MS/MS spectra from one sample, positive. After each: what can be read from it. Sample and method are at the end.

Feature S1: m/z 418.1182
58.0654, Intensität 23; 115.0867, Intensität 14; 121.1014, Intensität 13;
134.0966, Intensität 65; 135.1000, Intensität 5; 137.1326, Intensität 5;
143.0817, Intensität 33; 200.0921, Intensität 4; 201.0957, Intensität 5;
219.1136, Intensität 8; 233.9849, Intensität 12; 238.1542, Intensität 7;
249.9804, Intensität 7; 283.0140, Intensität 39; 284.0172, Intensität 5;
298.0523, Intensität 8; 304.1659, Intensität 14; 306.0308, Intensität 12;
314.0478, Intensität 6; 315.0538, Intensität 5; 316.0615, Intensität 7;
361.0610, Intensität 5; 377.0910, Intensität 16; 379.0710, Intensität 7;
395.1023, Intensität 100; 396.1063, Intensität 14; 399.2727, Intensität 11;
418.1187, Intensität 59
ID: Fragments with one fitting formula: 143.0817 C6H11N2O2+, 134.0966 C9H12N+, 121.1014 C9H13+, 115.0867 C5H11N2O+, 58.0654 C3H8N+. tR 12.2 min.

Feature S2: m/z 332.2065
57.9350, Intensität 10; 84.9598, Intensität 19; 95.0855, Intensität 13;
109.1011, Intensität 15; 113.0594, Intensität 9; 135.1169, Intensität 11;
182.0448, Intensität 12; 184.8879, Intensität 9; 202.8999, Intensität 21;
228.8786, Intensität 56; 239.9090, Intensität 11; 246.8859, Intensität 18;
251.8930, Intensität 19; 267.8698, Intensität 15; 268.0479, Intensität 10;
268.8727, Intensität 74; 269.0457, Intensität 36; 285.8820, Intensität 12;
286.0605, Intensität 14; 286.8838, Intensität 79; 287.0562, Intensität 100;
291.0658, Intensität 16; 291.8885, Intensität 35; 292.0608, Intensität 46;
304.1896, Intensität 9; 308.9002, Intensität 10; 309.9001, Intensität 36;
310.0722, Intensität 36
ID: Tentative composition C16H30NO6+. A better scan would help confirm this. Much of the strong signal is not assigned to this ion. tR 12.2 min.

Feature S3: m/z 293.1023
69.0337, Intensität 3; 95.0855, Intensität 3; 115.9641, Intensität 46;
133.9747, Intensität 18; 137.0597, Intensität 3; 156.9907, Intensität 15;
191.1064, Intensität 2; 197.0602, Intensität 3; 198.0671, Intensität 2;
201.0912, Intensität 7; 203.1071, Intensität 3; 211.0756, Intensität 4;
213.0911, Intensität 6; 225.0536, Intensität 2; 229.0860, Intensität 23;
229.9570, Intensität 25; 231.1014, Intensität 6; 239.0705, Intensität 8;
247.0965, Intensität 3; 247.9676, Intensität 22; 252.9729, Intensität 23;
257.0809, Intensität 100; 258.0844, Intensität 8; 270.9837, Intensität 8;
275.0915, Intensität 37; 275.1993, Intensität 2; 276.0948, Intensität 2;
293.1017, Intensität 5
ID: Fragment formulas: 275.0915 C15H15O5+, 257.0809 C15H13O4+. [M+H]+ of C15H16O6; probably Altenuene, COc1cc(O)c2c(c1)C1=CC(O)C(O)CC1(C)OC2=O or a near isomer. (p = 0.78). tR 12.1 min.
Ranked candidates for C15H16O6 [M+H]+: Altenuene, COc1cc(O)c2c(c1)C1=CC(O)C(O)CC1(C)OC2=O 48%; none of these 52%

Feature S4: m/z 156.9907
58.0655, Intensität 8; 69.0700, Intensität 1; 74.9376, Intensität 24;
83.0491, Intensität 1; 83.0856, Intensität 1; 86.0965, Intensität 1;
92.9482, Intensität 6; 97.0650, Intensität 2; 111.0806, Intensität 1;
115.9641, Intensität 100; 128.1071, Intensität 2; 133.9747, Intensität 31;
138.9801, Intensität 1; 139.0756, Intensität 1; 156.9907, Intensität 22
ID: Reads as inorganic or metal-containing ion. (p = 0.80). tR 12.1 min.

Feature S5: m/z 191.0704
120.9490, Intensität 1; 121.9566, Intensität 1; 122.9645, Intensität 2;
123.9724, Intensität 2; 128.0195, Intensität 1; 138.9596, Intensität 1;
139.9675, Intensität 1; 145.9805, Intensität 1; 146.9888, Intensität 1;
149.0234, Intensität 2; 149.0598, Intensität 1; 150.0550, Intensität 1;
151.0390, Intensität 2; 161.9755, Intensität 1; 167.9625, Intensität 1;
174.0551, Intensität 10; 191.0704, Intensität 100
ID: Composition C11H11O3+; not identified further. Possibly formed in the source. tR 12.1 min.

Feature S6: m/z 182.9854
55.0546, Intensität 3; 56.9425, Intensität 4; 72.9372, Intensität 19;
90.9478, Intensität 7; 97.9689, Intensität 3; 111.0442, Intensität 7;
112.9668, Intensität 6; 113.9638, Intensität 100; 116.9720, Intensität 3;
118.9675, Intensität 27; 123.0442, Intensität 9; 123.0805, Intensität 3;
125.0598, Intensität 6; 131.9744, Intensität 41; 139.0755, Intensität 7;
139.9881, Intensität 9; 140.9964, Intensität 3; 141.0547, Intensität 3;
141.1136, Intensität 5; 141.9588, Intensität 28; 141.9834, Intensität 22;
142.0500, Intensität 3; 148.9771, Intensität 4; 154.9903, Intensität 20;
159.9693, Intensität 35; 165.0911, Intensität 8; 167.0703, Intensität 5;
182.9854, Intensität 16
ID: Reads as inorganic or metal-containing ion. (p = 0.80). tR 12.2 min.

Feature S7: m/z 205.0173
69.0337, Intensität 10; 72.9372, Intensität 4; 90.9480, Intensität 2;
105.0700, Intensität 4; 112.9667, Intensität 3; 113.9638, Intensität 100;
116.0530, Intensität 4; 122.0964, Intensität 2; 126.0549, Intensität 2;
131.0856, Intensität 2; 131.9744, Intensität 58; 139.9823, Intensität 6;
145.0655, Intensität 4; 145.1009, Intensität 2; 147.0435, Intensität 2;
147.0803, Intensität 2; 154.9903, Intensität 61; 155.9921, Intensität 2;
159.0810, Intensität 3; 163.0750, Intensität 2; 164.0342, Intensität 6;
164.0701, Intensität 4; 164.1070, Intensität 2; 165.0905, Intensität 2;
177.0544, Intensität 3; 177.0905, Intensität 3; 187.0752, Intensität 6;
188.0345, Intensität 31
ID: Likely iron adduct ion: FeC7H9N4+. (p = 0.73). tR 12.2 min.

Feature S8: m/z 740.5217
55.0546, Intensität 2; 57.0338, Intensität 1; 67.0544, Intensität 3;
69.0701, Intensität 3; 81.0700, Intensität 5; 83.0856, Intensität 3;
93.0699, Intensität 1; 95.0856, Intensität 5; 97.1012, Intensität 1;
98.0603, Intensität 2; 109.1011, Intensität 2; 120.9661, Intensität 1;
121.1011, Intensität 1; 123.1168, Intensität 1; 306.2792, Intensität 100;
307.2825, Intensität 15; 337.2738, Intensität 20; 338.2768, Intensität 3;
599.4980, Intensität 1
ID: C41H75NO8P+; most likely C41H74NO8P as [M+H]+. No structure assigned. Class: Glycerophospholipids. (p = 0.96). tR 12.2 min.
Ranked candidates for C41H74NO8P [M+H]+: LNAPE 18:2/N-18:2, CCCCCC=CCC=CCCCCCCCC(=O)NCCOP(=O)(O)OCC(O)COC(=O)CCCCCCCC=CCC=CCCCCC 30%; none of these 70%

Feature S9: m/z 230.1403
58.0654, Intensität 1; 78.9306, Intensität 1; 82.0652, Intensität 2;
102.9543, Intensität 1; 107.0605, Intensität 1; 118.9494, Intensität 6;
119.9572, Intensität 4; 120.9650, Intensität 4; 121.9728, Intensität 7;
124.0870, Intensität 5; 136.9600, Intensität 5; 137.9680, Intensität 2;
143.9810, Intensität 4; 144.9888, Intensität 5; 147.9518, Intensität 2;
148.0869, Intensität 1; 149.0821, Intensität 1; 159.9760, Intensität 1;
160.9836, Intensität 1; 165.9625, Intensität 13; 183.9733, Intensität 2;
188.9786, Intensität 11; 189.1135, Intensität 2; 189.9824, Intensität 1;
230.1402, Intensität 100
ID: Tentative composition C12H16N5+. This ion alone may not settle the call. tR 12.1 min.

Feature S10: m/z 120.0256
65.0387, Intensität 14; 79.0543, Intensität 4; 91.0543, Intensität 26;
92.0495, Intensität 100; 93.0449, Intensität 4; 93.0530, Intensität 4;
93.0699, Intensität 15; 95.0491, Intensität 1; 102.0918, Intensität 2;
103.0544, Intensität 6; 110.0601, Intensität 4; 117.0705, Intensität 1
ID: Unassigned. tR 12.1 min.

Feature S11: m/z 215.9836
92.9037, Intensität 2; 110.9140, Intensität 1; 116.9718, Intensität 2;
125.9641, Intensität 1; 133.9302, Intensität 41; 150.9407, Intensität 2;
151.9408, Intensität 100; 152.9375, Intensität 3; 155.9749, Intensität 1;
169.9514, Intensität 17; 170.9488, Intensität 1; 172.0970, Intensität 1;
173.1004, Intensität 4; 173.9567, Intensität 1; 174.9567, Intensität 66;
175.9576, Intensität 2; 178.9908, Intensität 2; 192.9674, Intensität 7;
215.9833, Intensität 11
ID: Reads as inorganic or metal-containing ion. (p = 0.80). tR 12.1 min.

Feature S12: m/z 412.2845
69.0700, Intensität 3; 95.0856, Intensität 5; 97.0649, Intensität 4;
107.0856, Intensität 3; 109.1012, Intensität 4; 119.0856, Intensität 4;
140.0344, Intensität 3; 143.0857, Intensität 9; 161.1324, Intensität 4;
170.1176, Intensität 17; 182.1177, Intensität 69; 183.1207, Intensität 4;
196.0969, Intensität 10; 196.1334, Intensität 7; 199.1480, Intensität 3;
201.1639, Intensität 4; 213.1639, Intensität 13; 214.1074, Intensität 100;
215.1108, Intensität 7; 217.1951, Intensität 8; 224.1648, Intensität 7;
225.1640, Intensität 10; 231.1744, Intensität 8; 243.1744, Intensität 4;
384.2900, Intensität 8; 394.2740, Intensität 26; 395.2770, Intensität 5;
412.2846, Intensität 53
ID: Composition C26H38NO3+; not identified further. Class: Prenol lipids. (p = 0.99). tR 12.2 min.

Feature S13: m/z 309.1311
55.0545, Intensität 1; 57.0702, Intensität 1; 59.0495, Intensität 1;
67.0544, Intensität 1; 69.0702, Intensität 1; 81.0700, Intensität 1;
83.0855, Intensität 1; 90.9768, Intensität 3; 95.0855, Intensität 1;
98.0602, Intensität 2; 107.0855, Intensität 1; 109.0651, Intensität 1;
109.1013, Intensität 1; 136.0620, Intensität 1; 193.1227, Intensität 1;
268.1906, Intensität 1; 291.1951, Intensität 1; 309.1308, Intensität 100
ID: C14H22NaO6+; most likely C14H22O6 as [M+Na]+. No structure assigned. A better scan would help confirm this. (p = 0.70). tR 12.1 min.

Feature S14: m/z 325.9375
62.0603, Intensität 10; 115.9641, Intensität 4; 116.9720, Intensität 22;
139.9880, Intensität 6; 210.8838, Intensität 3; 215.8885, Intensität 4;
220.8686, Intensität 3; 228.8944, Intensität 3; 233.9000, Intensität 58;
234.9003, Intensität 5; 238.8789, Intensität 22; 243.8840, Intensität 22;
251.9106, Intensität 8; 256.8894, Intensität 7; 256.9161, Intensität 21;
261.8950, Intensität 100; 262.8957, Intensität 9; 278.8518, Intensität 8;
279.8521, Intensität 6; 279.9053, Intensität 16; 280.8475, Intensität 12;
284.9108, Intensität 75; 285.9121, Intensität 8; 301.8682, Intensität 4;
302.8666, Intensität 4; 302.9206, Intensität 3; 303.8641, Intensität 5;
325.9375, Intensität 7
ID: Reads as inorganic or metal-containing ion. (p = 0.80). tR 12.1 min.

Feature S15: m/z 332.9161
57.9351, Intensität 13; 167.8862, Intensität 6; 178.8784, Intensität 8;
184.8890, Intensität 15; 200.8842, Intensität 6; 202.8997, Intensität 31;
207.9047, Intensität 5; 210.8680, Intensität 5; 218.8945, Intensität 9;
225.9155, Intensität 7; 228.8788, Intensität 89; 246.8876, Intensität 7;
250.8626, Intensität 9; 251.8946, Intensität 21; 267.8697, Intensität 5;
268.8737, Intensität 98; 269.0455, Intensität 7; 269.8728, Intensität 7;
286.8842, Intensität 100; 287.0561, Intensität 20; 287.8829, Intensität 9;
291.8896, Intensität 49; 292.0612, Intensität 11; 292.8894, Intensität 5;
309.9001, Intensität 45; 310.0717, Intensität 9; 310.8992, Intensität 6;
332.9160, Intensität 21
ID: Reads as inorganic or metal-containing ion. (p = 0.80). tR 12.1 min.

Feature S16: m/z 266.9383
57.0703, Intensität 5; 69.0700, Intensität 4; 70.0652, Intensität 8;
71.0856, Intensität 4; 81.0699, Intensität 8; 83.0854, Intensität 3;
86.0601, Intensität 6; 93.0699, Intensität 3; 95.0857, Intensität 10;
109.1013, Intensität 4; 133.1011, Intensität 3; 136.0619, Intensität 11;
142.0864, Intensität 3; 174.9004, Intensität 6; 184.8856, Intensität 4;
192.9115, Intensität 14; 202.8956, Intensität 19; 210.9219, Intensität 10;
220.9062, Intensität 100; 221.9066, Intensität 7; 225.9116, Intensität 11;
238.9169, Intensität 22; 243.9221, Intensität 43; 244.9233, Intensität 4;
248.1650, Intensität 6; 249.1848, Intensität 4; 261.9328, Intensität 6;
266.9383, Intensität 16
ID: Reads as inorganic or metal-containing ion. (p = 0.80). tR 12.2 min.

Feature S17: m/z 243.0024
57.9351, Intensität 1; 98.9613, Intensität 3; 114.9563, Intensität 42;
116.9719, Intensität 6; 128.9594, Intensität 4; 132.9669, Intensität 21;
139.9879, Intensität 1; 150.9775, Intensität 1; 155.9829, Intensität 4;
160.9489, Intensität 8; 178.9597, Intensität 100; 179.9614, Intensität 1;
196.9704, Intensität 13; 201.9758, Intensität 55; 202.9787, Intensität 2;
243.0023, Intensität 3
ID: Reads as inorganic or metal-containing ion. (p = 0.80). tR 12.1 min.

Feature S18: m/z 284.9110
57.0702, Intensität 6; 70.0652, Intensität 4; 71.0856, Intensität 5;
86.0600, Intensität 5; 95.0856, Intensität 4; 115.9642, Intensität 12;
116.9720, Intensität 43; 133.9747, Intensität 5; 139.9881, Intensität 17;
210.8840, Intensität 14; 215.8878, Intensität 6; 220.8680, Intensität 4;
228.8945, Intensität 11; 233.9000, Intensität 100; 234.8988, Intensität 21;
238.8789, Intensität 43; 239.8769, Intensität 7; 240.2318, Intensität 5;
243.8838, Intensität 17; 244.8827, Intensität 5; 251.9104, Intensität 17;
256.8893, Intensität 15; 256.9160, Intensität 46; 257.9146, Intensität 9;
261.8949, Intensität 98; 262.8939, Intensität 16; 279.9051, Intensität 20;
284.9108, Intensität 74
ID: Reads as inorganic or metal-containing ion. (p = 0.80). tR 12.1 min.

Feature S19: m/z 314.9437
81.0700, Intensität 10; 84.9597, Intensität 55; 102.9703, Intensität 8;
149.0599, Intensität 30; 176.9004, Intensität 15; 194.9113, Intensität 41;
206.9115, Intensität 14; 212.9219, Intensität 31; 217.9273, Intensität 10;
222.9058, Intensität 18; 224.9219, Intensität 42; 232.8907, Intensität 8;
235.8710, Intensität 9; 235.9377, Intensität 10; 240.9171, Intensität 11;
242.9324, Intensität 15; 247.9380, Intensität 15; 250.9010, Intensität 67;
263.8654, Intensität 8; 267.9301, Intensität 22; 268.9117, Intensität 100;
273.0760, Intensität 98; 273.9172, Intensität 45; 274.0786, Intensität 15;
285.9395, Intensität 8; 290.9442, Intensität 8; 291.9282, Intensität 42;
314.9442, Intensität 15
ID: Reads as inorganic or metal-containing ion. (p = 0.80). tR 12.2 min.

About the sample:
Mass spectrometer: Q Exactive
Method: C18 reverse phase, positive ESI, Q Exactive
Run type: blank
Project: Chemical and Genetic Fungal Diversity
Tags: LCMS, ALTERNARIA
MassIVE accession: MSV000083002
